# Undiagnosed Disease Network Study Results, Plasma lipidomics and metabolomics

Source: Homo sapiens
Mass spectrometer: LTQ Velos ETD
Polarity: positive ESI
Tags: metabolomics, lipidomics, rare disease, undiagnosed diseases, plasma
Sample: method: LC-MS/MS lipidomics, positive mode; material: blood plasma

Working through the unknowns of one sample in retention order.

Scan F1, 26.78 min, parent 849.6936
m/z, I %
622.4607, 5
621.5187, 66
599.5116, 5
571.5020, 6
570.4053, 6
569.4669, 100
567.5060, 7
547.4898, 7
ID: Ion formula C53H94NaO6+; adduct and structure open. This scan alone may not settle the call.

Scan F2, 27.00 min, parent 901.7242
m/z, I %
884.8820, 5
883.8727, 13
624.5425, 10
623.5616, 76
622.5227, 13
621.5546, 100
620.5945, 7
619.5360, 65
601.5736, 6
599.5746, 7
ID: Ion formula C57H98NaO6+; adduct and structure open. This scan alone may not settle the call.

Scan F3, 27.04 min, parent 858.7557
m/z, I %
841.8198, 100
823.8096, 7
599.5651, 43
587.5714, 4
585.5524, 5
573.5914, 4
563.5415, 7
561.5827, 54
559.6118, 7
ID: Best ion formula, uncertain: C54H100NO6+. Some main peaks are unassigned, so the spectrum may be mixed.

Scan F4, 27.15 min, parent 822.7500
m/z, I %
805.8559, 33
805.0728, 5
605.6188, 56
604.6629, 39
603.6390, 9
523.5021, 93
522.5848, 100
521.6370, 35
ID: Best ion formula, uncertain: C51H100NO6+. This scan alone may not settle the call.

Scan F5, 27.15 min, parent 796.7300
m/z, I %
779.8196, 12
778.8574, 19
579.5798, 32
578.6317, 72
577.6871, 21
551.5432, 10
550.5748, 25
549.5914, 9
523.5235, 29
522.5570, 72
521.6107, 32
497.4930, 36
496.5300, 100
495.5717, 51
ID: Best ion formula, uncertain: C49H96NO6+. What was isolated is the M+2 isotope of that ion.

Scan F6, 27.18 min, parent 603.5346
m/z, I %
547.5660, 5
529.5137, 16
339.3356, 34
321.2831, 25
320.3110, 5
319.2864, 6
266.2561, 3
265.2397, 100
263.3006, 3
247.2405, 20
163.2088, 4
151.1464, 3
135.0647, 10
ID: Ion formula C39H71O4+; adduct and structure open. This scan alone may not settle the call.

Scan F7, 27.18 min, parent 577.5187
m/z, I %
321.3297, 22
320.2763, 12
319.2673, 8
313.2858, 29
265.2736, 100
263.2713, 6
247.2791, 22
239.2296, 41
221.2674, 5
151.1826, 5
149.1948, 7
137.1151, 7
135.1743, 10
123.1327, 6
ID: Ion formula C37H69O4+; adduct and structure open. This scan alone may not settle the call.

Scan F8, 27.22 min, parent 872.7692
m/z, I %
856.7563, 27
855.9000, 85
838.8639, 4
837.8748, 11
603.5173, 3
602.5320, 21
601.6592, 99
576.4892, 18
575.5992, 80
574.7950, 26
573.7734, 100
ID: Best ion formula, uncertain: C55H102NO6+.
